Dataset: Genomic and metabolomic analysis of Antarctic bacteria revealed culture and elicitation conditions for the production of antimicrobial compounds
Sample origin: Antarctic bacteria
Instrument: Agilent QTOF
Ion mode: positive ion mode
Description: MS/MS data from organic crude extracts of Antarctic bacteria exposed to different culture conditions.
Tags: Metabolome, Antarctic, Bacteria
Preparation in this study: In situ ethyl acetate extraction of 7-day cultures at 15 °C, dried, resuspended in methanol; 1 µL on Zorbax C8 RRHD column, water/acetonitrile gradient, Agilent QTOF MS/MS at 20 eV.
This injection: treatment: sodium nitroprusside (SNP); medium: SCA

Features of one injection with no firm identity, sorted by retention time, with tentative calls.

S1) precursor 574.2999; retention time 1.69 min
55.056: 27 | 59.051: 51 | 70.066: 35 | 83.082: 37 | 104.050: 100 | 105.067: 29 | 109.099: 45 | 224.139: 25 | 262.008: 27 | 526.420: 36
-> Fragments with one fitting formula: 70.066 C4H8N+, 55.056 C4H7+. Formula: undetermined. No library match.

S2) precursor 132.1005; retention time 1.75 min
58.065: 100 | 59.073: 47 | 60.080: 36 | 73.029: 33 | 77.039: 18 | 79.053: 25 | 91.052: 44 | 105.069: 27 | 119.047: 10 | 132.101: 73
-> Likely formula C6H13NO2 ([M+H]+, ion C6H14NO2+). A better scan would help confirm this. (p = 0.75).
Peaks:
58.065: C3H8N+
60.080: C3H10N+
73.029: C3H5O2+
79.053: C6H7+
132.101: precursor

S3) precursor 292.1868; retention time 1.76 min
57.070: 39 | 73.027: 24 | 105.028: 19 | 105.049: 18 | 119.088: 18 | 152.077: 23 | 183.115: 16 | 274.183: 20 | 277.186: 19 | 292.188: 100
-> Tentative composition C17H26NO3+. A better scan would help confirm this.

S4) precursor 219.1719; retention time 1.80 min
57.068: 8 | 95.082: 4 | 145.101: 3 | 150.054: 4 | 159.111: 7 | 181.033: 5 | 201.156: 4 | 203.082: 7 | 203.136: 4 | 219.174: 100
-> Ion formula C15H23O+; adduct and structure open. A better scan would help confirm this.

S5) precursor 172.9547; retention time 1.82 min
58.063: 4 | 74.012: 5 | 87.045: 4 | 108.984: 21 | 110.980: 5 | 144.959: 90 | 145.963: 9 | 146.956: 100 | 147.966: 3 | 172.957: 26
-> Tentative composition C7H3Cl2O+. Possibly formed in the source. (p = 0.82).
Peaks:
144.959: C6H3Cl2+

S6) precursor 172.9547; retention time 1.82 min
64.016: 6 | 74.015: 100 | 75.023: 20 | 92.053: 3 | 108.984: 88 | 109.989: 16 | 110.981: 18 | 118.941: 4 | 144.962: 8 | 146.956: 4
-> Tentative composition C7H3Cl2O+. (p = 0.60).
Structure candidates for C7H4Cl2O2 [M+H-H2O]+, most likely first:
2,6-dichlorobenzoic acid, O=C(O)c1c(Cl)cccc1Cl: 0.27
none of these: 0.73

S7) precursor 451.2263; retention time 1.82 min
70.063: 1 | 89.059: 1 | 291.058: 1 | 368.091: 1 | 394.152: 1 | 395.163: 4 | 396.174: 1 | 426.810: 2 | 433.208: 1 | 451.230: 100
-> Likely formula C22H36O8 ([M+Na]+, ion C22H36NaO8+). Another ion of the same compound would help confirm this. (p = 0.84).
Peaks:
89.059: C4H9O2+
395.163: C18H28NaO8+
451.230: precursor

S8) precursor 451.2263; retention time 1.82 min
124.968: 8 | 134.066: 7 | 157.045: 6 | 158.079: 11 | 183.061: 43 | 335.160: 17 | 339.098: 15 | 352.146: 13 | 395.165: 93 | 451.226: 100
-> Likely formula C22H36O8 ([M+Na]+, ion C22H36NaO8+). Another ion of the same compound would help confirm this. (p = 0.78).
Peaks:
183.061: C7H12NaO4+
395.165: C18H28NaO8+
451.226: precursor

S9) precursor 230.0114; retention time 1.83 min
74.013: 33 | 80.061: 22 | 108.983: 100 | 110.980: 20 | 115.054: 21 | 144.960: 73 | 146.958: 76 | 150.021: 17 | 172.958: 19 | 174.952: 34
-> Tentative composition C10H10Cl2NO+. Class: Benzene and substituted derivatives. (p = 0.85).
Peaks:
115.054: C9H7+
144.960: C6H3Cl2+

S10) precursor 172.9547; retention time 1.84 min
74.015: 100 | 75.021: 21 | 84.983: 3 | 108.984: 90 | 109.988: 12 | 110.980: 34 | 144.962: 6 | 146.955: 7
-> Tentative composition C7H3Cl2O+. (p = 0.60).
Structure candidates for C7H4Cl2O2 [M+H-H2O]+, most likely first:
2,6-dichlorobenzoic acid, O=C(O)c1c(Cl)cccc1Cl: 0.27
none of these: 0.73

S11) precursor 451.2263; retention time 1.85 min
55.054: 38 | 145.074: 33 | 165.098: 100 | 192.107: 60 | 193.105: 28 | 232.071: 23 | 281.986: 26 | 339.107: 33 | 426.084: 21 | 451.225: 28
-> Ion formula C22H36NaO8+; adduct and structure open. Another ion of the same compound would help confirm this.

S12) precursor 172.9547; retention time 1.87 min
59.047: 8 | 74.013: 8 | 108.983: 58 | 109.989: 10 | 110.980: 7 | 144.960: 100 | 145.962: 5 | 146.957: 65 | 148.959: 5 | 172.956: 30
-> Tentative composition C7H3Cl2O+. Possibly formed in the source. (p = 0.82).
Peaks:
144.960: C6H3Cl2+
172.956: precursor

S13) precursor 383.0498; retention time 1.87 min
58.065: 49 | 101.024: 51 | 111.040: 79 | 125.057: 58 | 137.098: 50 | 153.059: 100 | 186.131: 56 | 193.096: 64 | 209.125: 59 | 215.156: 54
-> Fragments with one fitting formula: 58.065 C3H8N+. Formula: undetermined. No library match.

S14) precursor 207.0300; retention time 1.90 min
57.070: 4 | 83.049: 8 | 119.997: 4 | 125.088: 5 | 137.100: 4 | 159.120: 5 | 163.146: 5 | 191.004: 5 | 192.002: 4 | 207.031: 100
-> Formula: undetermined. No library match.

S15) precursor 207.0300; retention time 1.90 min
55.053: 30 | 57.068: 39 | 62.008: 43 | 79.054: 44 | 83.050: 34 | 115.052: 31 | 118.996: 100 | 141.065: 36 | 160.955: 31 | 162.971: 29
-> Fragments with one fitting formula: 79.054 C6H7+, 55.053 C4H7+. Formula: undetermined. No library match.

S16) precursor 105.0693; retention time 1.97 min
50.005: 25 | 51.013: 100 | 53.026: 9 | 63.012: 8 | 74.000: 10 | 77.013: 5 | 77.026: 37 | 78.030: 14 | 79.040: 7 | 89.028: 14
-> Tentative composition C8H9+. Some main peaks are unassigned, so the spectrum may be mixed.

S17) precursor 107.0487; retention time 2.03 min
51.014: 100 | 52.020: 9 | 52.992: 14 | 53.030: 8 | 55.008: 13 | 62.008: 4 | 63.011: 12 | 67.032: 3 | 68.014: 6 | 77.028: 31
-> Tentative composition C7H7O+. Some main peaks are unassigned, so the spectrum may be mixed.

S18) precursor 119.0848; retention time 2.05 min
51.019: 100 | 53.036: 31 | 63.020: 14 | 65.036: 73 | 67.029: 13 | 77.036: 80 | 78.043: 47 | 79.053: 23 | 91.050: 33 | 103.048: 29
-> Ion formula C9H11+; adduct and structure open. A better scan would help confirm this. Some main peaks are unassigned, so the spectrum may be mixed.

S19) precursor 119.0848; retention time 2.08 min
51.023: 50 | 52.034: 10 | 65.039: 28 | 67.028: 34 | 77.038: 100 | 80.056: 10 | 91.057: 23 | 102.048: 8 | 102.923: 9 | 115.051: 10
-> Ion formula C9H11+; adduct and structure open. A better scan would help confirm this. (p = 0.98).
Peaks:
51.023: C4H3+
65.039: C5H5+
77.038: C6H5+

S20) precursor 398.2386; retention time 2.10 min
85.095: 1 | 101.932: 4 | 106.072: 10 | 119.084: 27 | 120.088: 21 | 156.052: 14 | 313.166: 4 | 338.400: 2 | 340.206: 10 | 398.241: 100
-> Tentatively CC(C)(C)C(=O)Nc1cc(NC(=O)C(C)(C)C)cc(NC(=O)C(C)(C)C)c1 or a related isomer (C21H33N3O3, [M+Na]+). Class: Benzene and substituted derivatives. Another ion of the same compound would help confirm this. (p = 0.50).
Peaks:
156.052: C7H7N3Na+
398.241: precursor

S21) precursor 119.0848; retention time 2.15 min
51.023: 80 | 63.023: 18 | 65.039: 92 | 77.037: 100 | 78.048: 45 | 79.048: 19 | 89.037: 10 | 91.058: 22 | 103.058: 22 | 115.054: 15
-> Ion formula C9H11+; adduct and structure open. A better scan would help confirm this. (p = 0.98).
Peaks:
51.023: C4H3+
63.023: C5H3+
65.039: C5H5+
77.037: C6H5+
89.037: C7H5+

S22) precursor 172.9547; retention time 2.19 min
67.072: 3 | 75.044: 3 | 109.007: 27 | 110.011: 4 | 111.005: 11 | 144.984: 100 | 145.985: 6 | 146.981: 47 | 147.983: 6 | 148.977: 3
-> Reads as inorganic or metal-containing ion. (p = 0.80)

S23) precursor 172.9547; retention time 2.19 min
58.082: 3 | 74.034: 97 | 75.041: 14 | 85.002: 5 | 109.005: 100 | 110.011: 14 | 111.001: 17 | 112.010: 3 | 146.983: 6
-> Reads as inorganic or metal-containing ion. A better scan would help confirm this. (p = 0.78)

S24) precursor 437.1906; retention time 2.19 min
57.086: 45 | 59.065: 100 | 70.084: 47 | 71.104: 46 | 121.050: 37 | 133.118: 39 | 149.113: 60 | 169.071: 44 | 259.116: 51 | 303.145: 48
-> Tentative composition C24H30NaO6+. Another ion of the same compound would help confirm this. Some main peaks are unassigned, so the spectrum may be mixed.

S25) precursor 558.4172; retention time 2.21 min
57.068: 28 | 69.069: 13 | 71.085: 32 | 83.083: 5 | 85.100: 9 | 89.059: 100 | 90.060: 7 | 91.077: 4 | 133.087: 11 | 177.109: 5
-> [M+NH4]+ of C27H56O10; best candidate, uncertain: CCCCCCCCCOCCOCCOCCOCCOCCOCCOCCOCCOCCO. Class: Organooxygen compounds. (p = 0.53).
Peaks:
57.068: C4H9+
69.069: C5H9+
71.085: C5H11+
85.100: C6H13+
89.059: C4H9O2+
133.087: C6H13O3+
Structure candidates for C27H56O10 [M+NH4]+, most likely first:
CCCCCCCCCOCCOCCOCCOCCOCCOCCOCCOCCOCCO: 0.53
none of these: 0.47

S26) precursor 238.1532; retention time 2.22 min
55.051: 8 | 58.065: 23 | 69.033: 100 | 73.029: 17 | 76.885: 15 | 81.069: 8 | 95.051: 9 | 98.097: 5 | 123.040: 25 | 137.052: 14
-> Fragments with one fitting formula: 73.029 C3H5O2+, 58.065 C3H8N+. Formula candidates: C12H20N3O2+ 0.16. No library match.

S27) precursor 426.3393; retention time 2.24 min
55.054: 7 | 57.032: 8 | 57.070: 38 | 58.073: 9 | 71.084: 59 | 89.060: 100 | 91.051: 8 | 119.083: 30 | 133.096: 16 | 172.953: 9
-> Likely formula C21H44O7 ([M+NH4]+, ion C21H48NO7+). Class: Organooxygen compounds. A better scan would help confirm this. (p = 0.75).
Peaks:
55.054: C4H7+
57.032: C3H5O+
57.070: C4H9+
71.084: C5H11+
89.060: C4H9O2+
119.083: C9H11+
Structure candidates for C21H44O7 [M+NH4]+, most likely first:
CCCCCCCCCOCCOCCOCCOCCOCCOCCO: 0.27
none of these: 0.73

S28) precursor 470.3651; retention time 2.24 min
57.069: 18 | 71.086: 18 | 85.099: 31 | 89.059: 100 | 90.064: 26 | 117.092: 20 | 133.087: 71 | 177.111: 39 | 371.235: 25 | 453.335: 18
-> Likely formula C23H48O8 ([M+NH4]+, ion C23H52NO8+). (p = 0.75).
Peaks:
57.069: C4H9+
71.086: C5H11+
89.059: C4H9O2+
117.092: C6H13O2+
133.087: C6H13O3+
177.111: C8H17O4+
Structure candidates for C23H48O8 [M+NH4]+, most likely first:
CCCCCCCCCOCCOCCOCCOCCOCCOCCOCCO: 0.43
CCCCCCCCCC(O)COCCOCCOCCOCCOCCOCCO: 0.08
none of these: 0.49

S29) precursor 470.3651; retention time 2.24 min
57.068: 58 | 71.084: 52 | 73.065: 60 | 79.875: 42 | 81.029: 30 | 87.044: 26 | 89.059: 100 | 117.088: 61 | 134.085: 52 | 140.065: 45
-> [M+NH4]+ of C23H48O8; best candidate, uncertain: CCCCCCCCCOCCOCCOCCOCCOCCOCCOCCO. Some main peaks are unassigned, so the spectrum may be mixed.

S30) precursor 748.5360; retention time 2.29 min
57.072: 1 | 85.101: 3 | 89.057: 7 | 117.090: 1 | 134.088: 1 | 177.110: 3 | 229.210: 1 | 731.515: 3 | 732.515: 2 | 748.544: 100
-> Ion formula C36H78NO14+; adduct and structure open. Class: Organooxygen compounds. (p = 0.93).
Peaks:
85.101: C6H13+
117.090: C6H13O2+
177.110: C8H17O4+
731.515: C36H75O14+
732.515: C35H74NO14+
748.544: precursor
